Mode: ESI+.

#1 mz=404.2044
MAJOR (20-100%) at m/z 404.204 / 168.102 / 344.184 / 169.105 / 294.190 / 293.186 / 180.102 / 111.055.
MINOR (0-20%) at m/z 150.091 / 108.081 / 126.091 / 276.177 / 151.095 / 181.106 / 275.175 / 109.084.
Losses from the precursor: C2H4O2 to 344.184. Low-mass fragments fit 150.091 C9H12NO+, 126.091 C7H12NO+, 111.055 C5H7N2O+, 108.081 C7H10N+. RT = 197 s

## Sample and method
Source: Homo sapiens
Acquired on: Q Exactive
This injection: treatment: Rox diet; material: feces; clinical group: rheumatoid arthritis; time: 14 days after diet start
Study: Pilot Data - Human Rheumatoid arthritis
Accession: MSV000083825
